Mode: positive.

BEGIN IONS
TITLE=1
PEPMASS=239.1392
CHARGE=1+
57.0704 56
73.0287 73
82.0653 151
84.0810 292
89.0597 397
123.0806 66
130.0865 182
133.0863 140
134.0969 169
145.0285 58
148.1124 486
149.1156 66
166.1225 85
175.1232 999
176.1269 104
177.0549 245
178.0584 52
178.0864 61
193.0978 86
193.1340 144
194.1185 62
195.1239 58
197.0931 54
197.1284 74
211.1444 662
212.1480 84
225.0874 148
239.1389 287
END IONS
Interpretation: Best ion formula, uncertain: C12H19N2O3+. Likely class: Carboxylic acids and derivatives. (p = 0.82). RT = 2.3 min.
Possible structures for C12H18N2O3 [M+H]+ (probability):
- 2-amino-6-(2-formyl-5-methylpyrrol-1-yl)hexanoic acid, Cc1ccc(C=O)n1CCCCC(N)C(=O)O (in silico), p=19%
- other, p=81%
Annotated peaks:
- 239.1389: C12H19N2O3+ precursor
- 211.1444: C11H19N2O2+
- 197.1284: C10H17N2O2+
- 197.0931: C9H13N2O3+
- 194.1185: C11H16NO2+
- 193.1340: C11H17N2O+
- 193.0978: C10H13N2O2+
- 178.0864: C10H12NO2+
- 175.1232: C11H15N2+
- 166.1225: C10H16NO+
- 148.1124: C10H14N+
- 134.0969: C9H12N+
- 130.0865: C6H12NO2+
- 123.0806: C8H11O+
- 84.0810: C5H10N+
- 82.0653: C5H8N+
- 73.0287: C3H5O2+
- 57.0704: C4H9+

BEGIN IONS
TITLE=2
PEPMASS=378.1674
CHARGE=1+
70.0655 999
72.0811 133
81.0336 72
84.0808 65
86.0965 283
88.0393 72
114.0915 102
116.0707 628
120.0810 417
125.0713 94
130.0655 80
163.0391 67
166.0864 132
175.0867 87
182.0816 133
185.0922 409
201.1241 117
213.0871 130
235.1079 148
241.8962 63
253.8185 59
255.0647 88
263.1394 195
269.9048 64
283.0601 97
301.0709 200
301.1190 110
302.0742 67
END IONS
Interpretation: Tentatively Asp-Phe-Pro, NC(CC(=O)O)C(=O)NC(Cc1ccccc1)C(=O)N1CCCC1C(=O)O or a related isomer (C18H23N3O6, [M+H]+). A better scan would help confirm this. (p = 0.55). RT = 2.3 min.
Possible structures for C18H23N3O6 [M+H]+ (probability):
- Asp-Phe-Pro, NC(CC(=O)O)C(=O)NC(Cc1ccccc1)C(=O)N1CCCC1C(=O)O, p=55%
- other, p=45%
Annotated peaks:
- 301.1190: C16H17N2O4+
- 263.1394: C14H19N2O3+
- 255.0647: C15H11O4+
- 235.1079: C12H15N2O3+
- 213.0871: C9H13N2O4+
- 201.1241: C9H17N2O3+
- 185.0922: C8H13N2O3+
- 182.0816: C9H12NO3+
- 175.0867: C10H11N2O+
- 166.0864: C9H12NO2+
- 163.0391: C9H7O3+
- 130.0655: C9H8N+
- 125.0713: C6H9N2O+
- 120.0810: C8H10N+
- 116.0707: C5H10NO2+
- 114.0915: C6H12NO+
- 88.0393: C3H6NO2+
- 86.0965: C5H12N+
- 84.0808: C5H10N+
- 81.0336: C5H5O+
- 72.0811: C4H10N+
- 70.0655: C4H8N+

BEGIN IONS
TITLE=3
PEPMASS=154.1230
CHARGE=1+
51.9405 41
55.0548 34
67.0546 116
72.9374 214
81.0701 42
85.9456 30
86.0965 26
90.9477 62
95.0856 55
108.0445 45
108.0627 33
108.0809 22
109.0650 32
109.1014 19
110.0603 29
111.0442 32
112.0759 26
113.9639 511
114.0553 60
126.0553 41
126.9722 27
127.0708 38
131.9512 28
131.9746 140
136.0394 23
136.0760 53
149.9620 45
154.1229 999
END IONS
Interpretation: Best ion formula, uncertain: C9H16NO+. A better scan would help confirm this. RT = 2.4 min

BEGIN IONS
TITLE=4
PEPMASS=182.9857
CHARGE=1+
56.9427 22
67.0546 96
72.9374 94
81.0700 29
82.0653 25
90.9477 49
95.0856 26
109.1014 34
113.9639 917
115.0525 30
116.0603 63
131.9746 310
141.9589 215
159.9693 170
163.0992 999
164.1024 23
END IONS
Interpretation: Likely inorganic or metal-containing ion. (p = 0.80). RT = 2.4 min

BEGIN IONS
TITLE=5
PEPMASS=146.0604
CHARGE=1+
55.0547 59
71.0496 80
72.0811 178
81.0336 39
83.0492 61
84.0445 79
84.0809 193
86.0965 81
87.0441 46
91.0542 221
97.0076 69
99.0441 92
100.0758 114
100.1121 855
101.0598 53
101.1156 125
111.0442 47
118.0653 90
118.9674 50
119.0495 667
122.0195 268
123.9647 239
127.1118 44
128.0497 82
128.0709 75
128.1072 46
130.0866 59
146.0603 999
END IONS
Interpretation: Best ion formula, uncertain: C9H8NO+. A better scan would help confirm this. RT = 2.4 min

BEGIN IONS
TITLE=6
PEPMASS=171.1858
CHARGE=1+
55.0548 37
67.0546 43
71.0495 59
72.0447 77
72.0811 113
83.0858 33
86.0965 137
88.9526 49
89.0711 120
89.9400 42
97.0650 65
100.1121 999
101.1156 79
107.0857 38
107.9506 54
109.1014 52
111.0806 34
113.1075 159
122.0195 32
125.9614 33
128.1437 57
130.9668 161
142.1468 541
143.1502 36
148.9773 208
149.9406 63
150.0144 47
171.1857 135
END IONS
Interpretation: Likely formula C10H22N2 ([M+H]+, ion C10H23N2+). (p = 0.87). RT = 2.4 min.
Possible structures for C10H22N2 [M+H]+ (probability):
- N,N,N',N'-tetraethylethene-1,2-diamine, CCN(C=CN(CC)CC)CC, p=17%
- other, p=83%
Annotated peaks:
- 171.1857: C10H23N2+ precursor
- 128.1437: C8H18N+
- 113.1075: C6H13N2+
- 100.1121: C6H14N+
- 86.0965: C5H12N+
- 72.0811: C4H10N+
- 67.0546: C5H7+

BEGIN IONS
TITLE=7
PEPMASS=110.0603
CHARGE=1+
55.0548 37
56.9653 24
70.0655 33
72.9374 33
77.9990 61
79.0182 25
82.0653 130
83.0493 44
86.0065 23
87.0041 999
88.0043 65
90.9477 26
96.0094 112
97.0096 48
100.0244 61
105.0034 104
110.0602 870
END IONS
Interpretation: Composition C6H8NO+; not identified further. A better scan would help confirm this. Much of the strong signal is not assigned to this ion. RT = 2.4 min

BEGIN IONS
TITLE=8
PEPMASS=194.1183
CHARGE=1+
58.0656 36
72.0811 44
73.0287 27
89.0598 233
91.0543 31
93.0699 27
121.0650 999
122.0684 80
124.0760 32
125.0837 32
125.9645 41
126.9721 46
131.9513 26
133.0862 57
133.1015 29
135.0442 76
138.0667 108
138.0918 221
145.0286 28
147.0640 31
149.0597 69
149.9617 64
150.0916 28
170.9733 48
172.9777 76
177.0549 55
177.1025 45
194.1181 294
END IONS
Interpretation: Best ion formula, uncertain: C11H16NO2+. A better scan would help confirm this. (p = 0.76). RT = 2.4 min.
Annotated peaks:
- 194.1181: C11H16NO2+ precursor
- 149.0597: C9H9O2+
- 138.0918: C8H12NO+
- 135.0442: C8H7O2+
- 121.0650: C8H9O+
- 72.0811: C4H10N+

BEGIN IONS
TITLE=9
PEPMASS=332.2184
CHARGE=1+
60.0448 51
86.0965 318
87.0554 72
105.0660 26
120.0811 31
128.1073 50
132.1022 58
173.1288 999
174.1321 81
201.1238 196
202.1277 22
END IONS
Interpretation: Tentatively Ser-Ile-Leu, CCC(C)C(NC(=O)C(N)CO)C(=O)NC(CC(C)C)C(=O)O or a related isomer (C15H29N3O5, [M+H]+). Likely class: Carboxylic acids and derivatives. (p = 0.51). RT = 2.4 min.
Possible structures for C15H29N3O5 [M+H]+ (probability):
- Ser-Ile-Ile, CCC(C)C(NC(=O)C(NC(=O)C(N)CO)C(C)CC)C(=O)O, p=16%
- Ser-Ile-Leu, CCC(C)C(NC(=O)C(N)CO)C(=O)NC(CC(C)C)C(=O)O, p=10%
- Ser-Leu-Leu, CC(C)CC(NC(=O)C(CC(C)C)NC(=O)C(N)CO)C(=O)O, p=4%
- Ser-Leu-Ile, CCC(C)C(NC(=O)C(CC(C)C)NC(=O)C(N)CO)C(=O)O, p=4%
- other, p=66%
Annotated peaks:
- 201.1238: C9H17N2O3+
- 173.1288: C8H17N2O2+
- 132.1022: C6H14NO2+
- 128.1073: C7H14NO+
- 87.0554: C3H7N2O+
- 86.0965: C5H12N+
- 60.0448: C2H6NO+

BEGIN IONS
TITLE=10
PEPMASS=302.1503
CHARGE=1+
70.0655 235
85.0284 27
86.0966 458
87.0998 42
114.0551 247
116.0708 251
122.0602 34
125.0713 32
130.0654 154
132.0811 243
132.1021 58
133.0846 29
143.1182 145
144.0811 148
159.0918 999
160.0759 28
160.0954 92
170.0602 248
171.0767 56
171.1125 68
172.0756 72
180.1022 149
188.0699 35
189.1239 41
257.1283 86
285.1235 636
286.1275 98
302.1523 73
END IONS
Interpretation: Likely trp-pro, NC(Cc1c[nH]c2ccccc12)C(=O)N1CCCC1C(=O)O or a close isomer (C16H19N3O3, [M+H]+). (p = 0.79). RT = 2.5 min.
Possible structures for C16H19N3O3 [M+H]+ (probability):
- trp-pro, NC(Cc1c[nH]c2ccccc12)C(=O)N1CCCC1C(=O)O, p=79%
- other, p=21%
Annotated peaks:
- 302.1523: C16H20N3O3+ precursor
- 285.1235: C16H17N2O3+
- 257.1283: C15H17N2O2+
- 180.1022: C10H14NO2+
- 172.0756: C11H10NO+
- 171.1125: C8H15N2O2+
- 171.0767: C7H11N2O3+
- 170.0602: C11H8NO+
- 159.0918: C10H11N2+
- 144.0811: C10H10N+
- 143.1182: C7H15N2O+
- 132.1021: C6H14NO2+
- 132.0811: C9H10N+
- 130.0654: C9H8N+
- 116.0708: C5H10NO2+
- 114.0551: C5H8NO2+
- 86.0966: C5H12N+
- 70.0655: C4H8N+

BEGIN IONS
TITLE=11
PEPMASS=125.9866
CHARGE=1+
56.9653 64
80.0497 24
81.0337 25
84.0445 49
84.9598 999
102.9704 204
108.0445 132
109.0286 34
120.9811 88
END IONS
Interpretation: Reads as calcium adduct ion (CaC3H4NO2+). (p = 0.65). RT = 2.5 min

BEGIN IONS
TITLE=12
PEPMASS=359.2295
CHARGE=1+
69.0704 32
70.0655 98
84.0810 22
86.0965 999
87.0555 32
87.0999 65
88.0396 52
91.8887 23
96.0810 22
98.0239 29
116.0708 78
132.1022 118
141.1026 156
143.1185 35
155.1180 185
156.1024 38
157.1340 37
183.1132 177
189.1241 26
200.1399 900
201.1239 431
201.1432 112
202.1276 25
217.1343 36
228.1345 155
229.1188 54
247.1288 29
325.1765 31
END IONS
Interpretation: Tentatively Asn-Leu-Ile, CCC(C)C(NC(=O)C(CC(C)C)NC(=O)C(N)CC(N)=O)C(=O)O or a related isomer (C16H30N4O5, [M+H]+). (p = 0.52). RT = 2.5 min.
Annotated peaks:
- 229.1188: C10H17N2O4+
- 228.1345: C10H18N3O3+
- 201.1239: C9H17N2O3+
- 200.1399: C9H18N3O2+
- 183.1132: C9H15N2O2+
- 155.1180: C8H15N2O+
- 141.1026: C7H13N2O+
- 132.1022: C6H14NO2+
- 116.0708: C5H10NO2+
- 88.0396: C3H6NO2+
- 86.0965: C5H12N+
- 70.0655: C4H8N+

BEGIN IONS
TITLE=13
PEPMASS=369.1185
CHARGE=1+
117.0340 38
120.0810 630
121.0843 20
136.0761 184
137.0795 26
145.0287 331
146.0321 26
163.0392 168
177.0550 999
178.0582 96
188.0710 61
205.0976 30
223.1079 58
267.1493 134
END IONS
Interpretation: By mass alone: 136.0761 C8H10NO+, 120.0810 C8H10N+. Formula: undetermined. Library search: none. RT = 2.5 min

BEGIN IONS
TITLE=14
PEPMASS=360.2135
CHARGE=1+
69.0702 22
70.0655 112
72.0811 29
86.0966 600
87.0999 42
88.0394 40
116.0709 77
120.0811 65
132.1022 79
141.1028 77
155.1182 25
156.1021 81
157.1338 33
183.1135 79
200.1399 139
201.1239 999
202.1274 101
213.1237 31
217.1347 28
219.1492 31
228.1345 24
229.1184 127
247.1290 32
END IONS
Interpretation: Tentatively Asp-Ile-Ile, CCC(C)C(NC(=O)C(NC(=O)C(N)CC(=O)O)C(C)CC)C(=O)O or a related isomer (C16H29N3O6, [M+H]+). (p = 0.51). RT = 2.5 min.
Annotated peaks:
- 229.1184: C10H17N2O4+
- 201.1239: C9H17N2O3+
- 200.1399: C9H18N3O2+
- 183.1135: C9H15N2O2+
- 156.1021: C8H14NO2+
- 141.1028: C7H13N2O+
- 132.1022: C6H14NO2+
- 120.0811: C8H10N+
- 116.0709: C5H10NO2+
- 86.0966: C5H12N+
- 70.0655: C4H8N+

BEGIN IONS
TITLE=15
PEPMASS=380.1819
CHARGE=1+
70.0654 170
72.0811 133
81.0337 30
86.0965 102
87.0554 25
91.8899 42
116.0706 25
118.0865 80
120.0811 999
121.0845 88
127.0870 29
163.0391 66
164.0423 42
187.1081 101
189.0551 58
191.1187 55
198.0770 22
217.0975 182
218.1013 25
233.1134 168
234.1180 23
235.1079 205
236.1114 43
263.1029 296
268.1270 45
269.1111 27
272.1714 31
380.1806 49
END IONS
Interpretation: Tentatively Phe-Asp-Val, CC(C)C(NC(=O)C(CC(=O)O)NC(=O)C(N)Cc1ccccc1)C(=O)O or a related isomer (C18H25N3O6, [M+H]+). (p = 0.69). RT = 2.5 min.
Possible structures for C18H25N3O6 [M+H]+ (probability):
- Phe-Asp-Val, CC(C)C(NC(=O)C(CC(=O)O)NC(=O)C(N)Cc1ccccc1)C(=O)O, p=69%
- other, p=31%
Annotated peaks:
- 380.1806: C18H26N3O6+ precursor
- 263.1029: C13H15N2O4+
- 235.1079: C12H15N2O3+
- 233.1134: C9H17N2O5+
- 217.0975: C12H13N2O2+
- 191.1187: C11H15N2O+
- 189.0551: C11H9O3+
- 187.1081: C8H15N2O3+
- 163.0391: C9H7O3+
- 120.0811: C8H10N+
- 118.0865: C5H12NO2+
- 86.0965: C5H12N+
- 72.0811: C4H10N+
- 70.0654: C4H8N+

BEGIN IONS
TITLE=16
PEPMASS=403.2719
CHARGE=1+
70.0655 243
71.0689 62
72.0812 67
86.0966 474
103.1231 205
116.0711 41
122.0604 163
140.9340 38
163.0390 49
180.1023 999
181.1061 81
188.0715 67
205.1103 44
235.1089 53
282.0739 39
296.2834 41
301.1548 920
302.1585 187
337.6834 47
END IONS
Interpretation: By mass alone: 122.0604 C7H8NO+, 103.1231 C5H15N2+, 86.0966 C5H12N+, 72.0812 C4H10N+, 70.0655 C4H8N+. Formula: undetermined. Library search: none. RT = 2.5 min

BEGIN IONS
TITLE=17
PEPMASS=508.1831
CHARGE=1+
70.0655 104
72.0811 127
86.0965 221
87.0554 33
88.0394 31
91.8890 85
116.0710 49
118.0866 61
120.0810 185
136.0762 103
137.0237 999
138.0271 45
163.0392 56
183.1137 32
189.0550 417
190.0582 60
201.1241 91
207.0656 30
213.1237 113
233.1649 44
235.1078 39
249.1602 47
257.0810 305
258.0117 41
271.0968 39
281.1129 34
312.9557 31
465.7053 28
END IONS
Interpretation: By mass alone: 136.0762 C8H10NO+, 120.0810 C8H10N+, 118.0866 C5H12NO2+, 86.0965 C5H12N+, 72.0811 C4H10N+, 70.0655 C4H8N+. Formula: undetermined. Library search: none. RT = 2.5 min

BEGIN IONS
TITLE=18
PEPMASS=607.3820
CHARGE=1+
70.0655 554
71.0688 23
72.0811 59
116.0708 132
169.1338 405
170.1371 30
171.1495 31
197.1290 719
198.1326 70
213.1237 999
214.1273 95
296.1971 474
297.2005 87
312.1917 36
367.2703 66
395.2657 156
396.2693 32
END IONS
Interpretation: Tentatively CC(C)C(NC(=O)C1CCCN1)C(=O)NC(C(=O)NC(C(=O)N1CCCC1C(=O)N1CCCC1C(=O)O)C(C)C)C(C)C or a related isomer (C30H50N6O7, [M+H]+). (p = 0.62). RT = 2.5 min.
Possible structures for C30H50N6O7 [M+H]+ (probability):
- CC(C)C(NC(=O)C1CCCN1)C(=O)NC(C(=O)NC(C(=O)N1CCCC1C(=O)N1CCCC1C(=O)O)C(C)C)C(C)C, p=62%
- other, p=38%
Annotated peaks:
- 395.2657: C20H35N4O4+
- 296.1971: C15H26N3O3+
- 213.1237: C10H17N2O3+
- 197.1290: C10H17N2O2+
- 169.1338: C9H17N2O+
- 116.0708: C5H10NO2+
- 72.0811: C4H10N+
- 70.0655: C4H8N+

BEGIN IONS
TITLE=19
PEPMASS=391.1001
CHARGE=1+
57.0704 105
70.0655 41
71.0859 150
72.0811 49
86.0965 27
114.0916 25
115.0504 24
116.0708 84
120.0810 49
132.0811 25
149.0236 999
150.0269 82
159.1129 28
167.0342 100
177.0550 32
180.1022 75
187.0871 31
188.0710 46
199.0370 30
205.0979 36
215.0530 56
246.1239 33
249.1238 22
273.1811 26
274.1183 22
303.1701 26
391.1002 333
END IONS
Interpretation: Tentatively 3-O-Feruloylquinic acid, COc1cc(C=CC(=O)OC2CC(O)(C(=O)O)CC(O)C2O)ccc1O or a related isomer (C17H20O9, [M+Na]+). Another ion of the same compound would help confirm this. (p = 0.51). RT = 2.6 min.
Annotated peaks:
- 391.1002: C17H20NaO9+ precursor
- 215.0530: C7H12NaO6+
- 167.0342: C8H7O4+
- 149.0236: C8H5O3+
- 71.0859: C5H11+
- 57.0704: C4H9+

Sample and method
Sample origin: Homo sapiens
Mass spectrometer: Q Exactive
Preparation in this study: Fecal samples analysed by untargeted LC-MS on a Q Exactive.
Material: feces
Clinical group: inflammatory bowel disease
Project: IBD Stool Samples Metabolomics
